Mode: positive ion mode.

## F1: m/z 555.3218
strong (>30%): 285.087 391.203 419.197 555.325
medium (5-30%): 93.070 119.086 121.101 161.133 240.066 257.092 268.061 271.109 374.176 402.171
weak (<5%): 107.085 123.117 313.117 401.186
Tentative formulas, best first: C35H43N2O4+ 0.30. Low-mass fragments fit 161.133 C12H17+, 123.117 C9H15+, 121.101 C9H13+, 119.086 C9H11+, 107.085 C8H11+, 93.070 C7H9+. tR 13.5 min.

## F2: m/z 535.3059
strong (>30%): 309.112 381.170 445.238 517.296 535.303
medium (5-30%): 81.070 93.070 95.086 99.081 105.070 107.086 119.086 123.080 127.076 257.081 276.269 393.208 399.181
Tentative formulas, best first: C33H43O6+ 0.79; C28H48NaO6S+ 0.10; C34H39N4O2+ 0.08. If C33H43O6+: fragment formulas: 517.296 C33H41O5+, 445.238 C29H33O4+, 399.181 C23H27O6+, 393.208 C25H29O4+, 381.170 C23H25O5+, 309.112 C19H17O4+, 257.081 C15H13O4+, 127.076 C7H11O2+, 123.080 C8H11O+, 119.086 C9H11+, 107.086 C8H11+, 105.070 C8H9+, 99.081 C6H11O+, 95.086 C7H11+, 93.070 C7H9+, 81.070 C6H9+. Neutral losses: H2O to 517.296. tR 13.6 min.

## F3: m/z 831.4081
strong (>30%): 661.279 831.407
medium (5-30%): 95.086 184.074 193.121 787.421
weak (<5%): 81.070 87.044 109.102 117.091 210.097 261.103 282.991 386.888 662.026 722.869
Neutral losses: CO2 to 787.421. Low-mass fragments fit 109.102 C8H13+, 95.086 C7H11+, 87.044 C4H7O2+, 81.070 C6H9+. tR 13.6 min.

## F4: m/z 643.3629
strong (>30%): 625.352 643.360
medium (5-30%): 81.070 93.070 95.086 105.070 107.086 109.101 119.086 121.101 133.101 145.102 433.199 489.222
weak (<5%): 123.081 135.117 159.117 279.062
Tentative formulas, best first: C41H49F2O4+ 0.66; C38H52NaO7+ 0.26. Top candidate: [M+H]+ of C41H48F2O4. If C41H49F2O4+: assigned ions: 625.352 C41H47F2O3+, 489.222 C31H31F2O3+, 433.199 C28H27F2O2+, 145.102 C11H13+, 133.101 C10H13+, 121.101 C9H13+, 109.101 C8H13+, 107.086 C8H11+, 95.086 C7H11+, 93.070 C7H9+, 81.070 C6H9+. Neutral losses: H2O to 625.352. tR 13.6 min.

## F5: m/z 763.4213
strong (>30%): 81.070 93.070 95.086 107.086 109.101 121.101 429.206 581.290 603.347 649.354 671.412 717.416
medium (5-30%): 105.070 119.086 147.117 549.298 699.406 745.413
Neutral losses: H2O to 745.413, CH2O2 to 717.416, CH2O2 + H2O to 699.406. Low-mass fragments fit 147.117 C11H15+, 121.101 C9H13+, 119.086 C9H11+, 109.101 C8H13+, 107.086 C8H11+, 105.070 C8H9+, 95.086 C7H11+, 93.070 C7H9+, 81.070 C6H9+. tR 13.7 min.

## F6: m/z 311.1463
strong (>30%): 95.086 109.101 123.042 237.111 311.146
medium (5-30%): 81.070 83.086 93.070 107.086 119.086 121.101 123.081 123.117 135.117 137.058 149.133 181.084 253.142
Ion C14H24NaO6+, likely [M+Na]+ of C14H24O6; structure open. A better scan would help confirm this. Estimated probability 0.72. tR 13.7 min.
Peaks:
  m/z 311.146 C14H24NaO6+ precursor
  m/z 253.142 C12H22NaO4+ loss of C2H2O2
  m/z 237.111 C11H18NaO4+ loss of C3H6O2
  m/z 181.084 C8H14NaO3+ loss of C6H10O3
  m/z 149.133 C11H17+ loss of C3H7NaO6
  m/z 137.058 C6H10NaO2+ loss of C8H14O4
  m/z 135.117 C10H15+ loss of C4H9NaO6
  m/z 123.117 C9H15+ loss of C5H9NaO6
  m/z 123.081 C8H11O+ loss of C6H13NaO5
  m/z 123.042 C5H8NaO2+ loss of C9H16O4
  m/z 121.101 C9H13+ loss of C5H11NaO6
  m/z 119.086 C9H11+ loss of C5H13NaO6
  m/z 109.101 C8H13+
  m/z 107.086 C8H11+
  m/z 95.086 C7H11+
  m/z 93.070 C7H9+
  m/z 83.086 C6H11+
  m/z 81.070 C6H9+

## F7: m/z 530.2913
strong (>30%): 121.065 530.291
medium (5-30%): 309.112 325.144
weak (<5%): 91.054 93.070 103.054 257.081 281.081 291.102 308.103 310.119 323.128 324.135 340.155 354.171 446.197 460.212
Tentative formulas, best first: C33H40NO5+ 0.47. Low-mass fragments fit 103.054 C8H7+, 93.070 C7H9+, 91.054 C7H7+. tR 13.7 min.

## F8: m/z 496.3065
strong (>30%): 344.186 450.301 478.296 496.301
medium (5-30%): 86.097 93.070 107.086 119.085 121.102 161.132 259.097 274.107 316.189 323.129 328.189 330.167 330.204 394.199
Neutral losses: H2O to 478.296, CH2O2 to 450.301. Low-mass fragments fit 161.132 C12H17+, 121.102 C9H13+, 119.085 C9H11+, 107.086 C8H11+, 93.070 C7H9+, 86.097 C5H12N+. tR 13.7 min.

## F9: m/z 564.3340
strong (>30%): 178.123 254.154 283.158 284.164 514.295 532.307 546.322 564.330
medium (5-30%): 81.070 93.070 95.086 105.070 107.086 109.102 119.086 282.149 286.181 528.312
Best ion formula, uncertain: C34H46NO6+. Estimated probability 0.53. tR 13.7 min.
Peaks:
  m/z 564.330 C34H46NO6+ precursor
  m/z 546.322 C34H44NO5+ loss of H2O
  m/z 532.307 C33H42NO5+ loss of CH4O
  m/z 528.312 C34H42NO4+ loss of 2 H2O
  m/z 514.295 C33H40NO4+ loss of CH6O2
  m/z 286.181 C18H24NO2+
  m/z 284.164 C18H22NO2+
  m/z 283.158 C18H21NO2+•
  m/z 282.149 C18H20NO2+
  m/z 254.154 C17H20NO+
  m/z 178.123 C11H16NO+
  m/z 119.086 C9H11+
  m/z 109.102 C8H13+
  m/z 107.086 C8H11+
  m/z 105.070 C8H9+
  m/z 95.086 C7H11+
  m/z 93.070 C7H9+
  m/z 81.070 C6H9+

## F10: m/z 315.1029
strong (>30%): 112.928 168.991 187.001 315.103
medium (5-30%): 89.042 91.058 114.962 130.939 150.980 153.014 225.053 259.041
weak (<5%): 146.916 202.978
The ion is C12H28OPS3+. Estimated probability 0.94. tR 13.7 min.
Peaks:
  m/z 315.103 C12H28OPS3+ precursor
  m/z 259.041 C8H20OPS3+ loss of C4H8
  m/z 225.053 C8H18OPS2+ loss of C4H10S
  m/z 202.978 C4H12OPS3+ loss of C8H16
  m/z 168.991 C4H10OPS2+ loss of C8H18S
  m/z 112.928 H2OPS2+

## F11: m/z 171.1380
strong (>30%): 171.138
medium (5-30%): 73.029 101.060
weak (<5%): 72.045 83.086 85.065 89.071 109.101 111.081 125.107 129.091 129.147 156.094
A weak lead: FA 10:1, C10H18O2, [M+H]+. Estimated probability 0.54. tR 13.8 min.
Peaks:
  m/z 171.138 C10H19O2+ precursor
  m/z 129.091 C7H13O2+ loss of C3H6
  m/z 109.101 C8H13+ loss of C2H6O2
  m/z 101.060 C5H9O2+ loss of C5H10
  m/z 83.086 C6H11+ loss of C4H8O2
  m/z 73.029 C3H5O2+ loss of C7H14

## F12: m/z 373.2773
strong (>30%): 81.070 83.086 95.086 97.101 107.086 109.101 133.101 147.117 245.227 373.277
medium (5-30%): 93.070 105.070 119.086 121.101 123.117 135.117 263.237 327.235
Tentative formulas, best first: C21H41O3S+ 0.42. Neutral losses: C2H6O to 327.235. Low-mass fragments fit 147.117 C11H15+, 135.117 C10H15+, 133.101 C10H13+, 123.117 C9H15+, 121.101 C9H13+, 119.086 C9H11+, 109.101 C8H13+, 107.086 C8H11+, 105.070 C8H9+, 97.101 C7H13+, 95.086 C7H11+, 93.070 C7H9+, 83.086 C6H11+, 81.070 C6H9+. tR 13.8 min.

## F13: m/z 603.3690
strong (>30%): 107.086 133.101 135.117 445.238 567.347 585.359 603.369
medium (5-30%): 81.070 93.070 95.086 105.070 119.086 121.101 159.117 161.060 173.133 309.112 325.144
Best ion formula, uncertain: C38H51O6+. Estimated probability 0.70. tR 13.8 min.
Peaks:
  m/z 603.369 C38H51O6+ precursor
  m/z 585.359 C38H49O5+ loss of H2O
  m/z 567.347 C38H47O4+ loss of 2 H2O
  m/z 445.238 C29H33O4+ loss of C9H18O2
  m/z 325.144 C20H21O4+
  m/z 309.112 C19H17O4+
  m/z 173.133 C13H17+
  m/z 161.060 C10H9O2+
  m/z 159.117 C12H15+
  m/z 135.117 C10H15+
  m/z 133.101 C10H13+
  m/z 121.101 C9H13+
  m/z 119.086 C9H11+
  m/z 107.086 C8H11+
  m/z 105.070 C8H9+
  m/z 95.086 C7H11+
  m/z 93.070 C7H9+
  m/z 81.070 C6H9+

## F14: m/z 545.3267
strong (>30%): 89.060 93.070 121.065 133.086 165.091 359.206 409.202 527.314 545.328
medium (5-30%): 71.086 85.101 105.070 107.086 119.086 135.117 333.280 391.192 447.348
Neutral losses: H3PO4 to 447.348. Low-mass fragments fit 135.117 C10H15+, 119.086 C9H11+, 107.086 C8H11+, 105.070 C8H9+, 93.070 C7H9+, 89.060 C4H9O2+, 85.101 C6H13+, 71.086 C5H11+. tR 13.9 min.

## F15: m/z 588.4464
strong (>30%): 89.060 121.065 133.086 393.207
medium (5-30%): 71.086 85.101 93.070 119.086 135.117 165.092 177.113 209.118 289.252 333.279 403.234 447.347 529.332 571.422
Best ion formula, uncertain: C32H62NO8+. Estimated probability 0.68. tR 13.9 min.
Chance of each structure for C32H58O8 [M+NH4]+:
  CCCCCCCCCCCCc1ccc(OCCOCCOCCOCCOCCOCCOCCO)cc1: 0.40
  other: 0.60
Peaks:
  m/z 571.422 C32H59O8+ loss of NH3
  m/z 403.234 C20H35O8+ loss of C12H27N
  m/z 289.252 C20H33O+
  m/z 209.118 C12H17O3+
  m/z 165.092 C10H13O2+
  m/z 135.117 C10H15+
  m/z 121.065 C8H9O+
  m/z 119.086 C9H11+
  m/z 93.070 C7H9+
  m/z 85.101 C6H13+
  m/z 71.086 C5H11+

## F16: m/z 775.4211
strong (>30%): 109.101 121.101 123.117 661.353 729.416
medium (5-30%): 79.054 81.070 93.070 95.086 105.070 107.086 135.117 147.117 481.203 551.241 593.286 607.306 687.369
Neutral losses: CH2O2 to 729.416. Low-mass fragments fit 147.117 C11H15+, 135.117 C10H15+, 123.117 C9H15+, 121.101 C9H13+, 109.101 C8H13+, 107.086 C8H11+, 105.070 C8H9+, 95.086 C7H11+, 93.070 C7H9+, 81.070 C6H9+, 79.054 C6H7+. tR 13.9 min.

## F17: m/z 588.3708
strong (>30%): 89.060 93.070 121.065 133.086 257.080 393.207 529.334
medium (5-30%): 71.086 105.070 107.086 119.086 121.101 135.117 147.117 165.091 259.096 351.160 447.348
Low-mass fragments fit 147.117 C11H15+, 135.117 C10H15+, 121.101 C9H13+, 119.086 C9H11+, 107.086 C8H11+, 105.070 C8H9+, 93.070 C7H9+, 89.060 C4H9O2+, 71.086 C5H11+. tR 14.0 min.

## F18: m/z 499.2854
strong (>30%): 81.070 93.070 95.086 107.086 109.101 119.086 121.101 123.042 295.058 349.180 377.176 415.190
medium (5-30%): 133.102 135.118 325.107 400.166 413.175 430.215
Tentative formulas, best first: C33H39O4+ 0.48. Low-mass fragments fit 135.118 C10H15+, 133.102 C10H13+, 121.101 C9H13+, 119.086 C9H11+, 109.101 C8H13+, 107.086 C8H11+, 95.086 C7H11+, 93.070 C7H9+, 81.070 C6H9+. tR 14.0 min.

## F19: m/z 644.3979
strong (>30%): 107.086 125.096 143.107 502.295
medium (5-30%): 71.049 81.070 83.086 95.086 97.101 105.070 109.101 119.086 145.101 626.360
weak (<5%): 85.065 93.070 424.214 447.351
Tentative formulas, best first: C40H54NO6+ 0.08. Low-mass fragments fit 145.101 C11H13+, 119.086 C9H11+, 109.101 C8H13+, 107.086 C8H11+, 105.070 C8H9+, 97.101 C7H13+, 95.086 C7H11+, 83.086 C6H11+, 81.070 C6H9+, 71.049 C4H7O+. tR 14.0 min.

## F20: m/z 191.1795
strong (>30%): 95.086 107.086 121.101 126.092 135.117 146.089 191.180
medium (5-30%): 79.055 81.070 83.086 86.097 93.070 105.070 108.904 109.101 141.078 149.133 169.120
The ion is C14H23+. Estimated probability 0.95. tR 14.1 min.
Peaks:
  m/z 191.180 C14H23+ precursor
  m/z 149.133 C11H17+ loss of C3H6
  m/z 135.117 C10H15+ loss of C4H8
  m/z 121.101 C9H13+ loss of C5H10
  m/z 109.101 C8H13+ loss of C6H10
  m/z 107.086 C8H11+ loss of C6H12
  m/z 105.070 C8H9+ loss of C6H14
  m/z 95.086 C7H11+ loss of C7H12
  m/z 93.070 C7H9+ loss of C7H14
  m/z 83.086 C6H11+ loss of C8H12
  m/z 81.070 C6H9+ loss of C8H14
  m/z 79.055 C6H7+ loss of C8H16

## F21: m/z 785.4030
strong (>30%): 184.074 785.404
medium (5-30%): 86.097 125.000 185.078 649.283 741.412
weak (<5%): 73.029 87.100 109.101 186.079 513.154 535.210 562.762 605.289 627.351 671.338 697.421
Neutral losses: CO2 to 741.412. Low-mass fragments fit 86.097 C5H12N+. tR 14.1 min.

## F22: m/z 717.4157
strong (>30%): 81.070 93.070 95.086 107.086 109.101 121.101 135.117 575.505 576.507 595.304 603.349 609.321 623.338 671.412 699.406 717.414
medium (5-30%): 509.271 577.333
Tentative formulas, best first: C47H57O6+ 0.49. Neutral losses: H2O to 699.406, CH2O2 to 671.412. Low-mass fragments fit 135.117 C10H15+, 121.101 C9H13+, 109.101 C8H13+, 107.086 C8H11+, 95.086 C7H11+, 93.070 C7H9+, 81.070 C6H9+. tR 14.1 min.

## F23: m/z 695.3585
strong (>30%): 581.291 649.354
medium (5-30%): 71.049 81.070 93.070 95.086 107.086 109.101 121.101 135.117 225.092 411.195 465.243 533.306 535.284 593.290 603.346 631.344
Tentative formulas, best first: C43H51O8+ 0.70. Top candidate: [M+H]+ of C43H50O8. If C43H51O8+: peaks explained: 649.354 C42H49O6+, 631.344 C42H47O5+, 603.346 C41H47O4+, 593.290 C38H41O6+, 581.291 C37H41O6+, 535.284 C36H39O4+, 533.306 C37H41O3+, 465.243 C32H33O3+, 411.195 C28H27O3+, 225.092 C15H13O2+, 135.117 C10H15+, 121.101 C9H13+, 109.101 C8H13+, 107.086 C8H11+, 95.086 C7H11+, 93.070 C7H9+, 81.070 C6H9+, 71.049 C4H7O+. Neutral losses: CH2O2 to 649.354, CH2O2 + H2O to 631.344, C6H10O5 to 533.306. tR 14.1 min.

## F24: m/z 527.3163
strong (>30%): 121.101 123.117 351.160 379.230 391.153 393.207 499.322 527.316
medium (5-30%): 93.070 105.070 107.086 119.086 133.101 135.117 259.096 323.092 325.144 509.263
Neutral losses: CO to 499.322. Low-mass fragments fit 135.117 C10H15+, 133.101 C10H13+, 123.117 C9H15+, 121.101 C9H13+, 119.086 C9H11+, 107.086 C8H11+, 105.070 C8H9+, 93.070 C7H9+. tR 14.1 min.

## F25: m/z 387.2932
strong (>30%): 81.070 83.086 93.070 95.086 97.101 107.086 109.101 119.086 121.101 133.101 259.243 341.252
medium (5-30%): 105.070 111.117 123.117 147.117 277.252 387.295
Tentative formulas, best first: C22H43O3S+ 0.46. Neutral losses: C2H6O to 341.252. Low-mass fragments fit 147.117 C11H15+, 133.101 C10H13+, 123.117 C9H15+, 121.101 C9H13+, 119.086 C9H11+, 111.117 C8H15+, 109.101 C8H13+, 107.086 C8H11+, 105.070 C8H9+, 97.101 C7H13+, 95.086 C7H11+, 93.070 C7H9+, 83.086 C6H11+, 81.070 C6H9+. tR 14.1 min.

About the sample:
Organism or sample type: Solanum lycopersicum
Instrument: Q Exactive
Extract: moist swab (50% ethanol)
Method: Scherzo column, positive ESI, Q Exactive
Material: Surface
Project: Tomato Endophyte Positive Mode
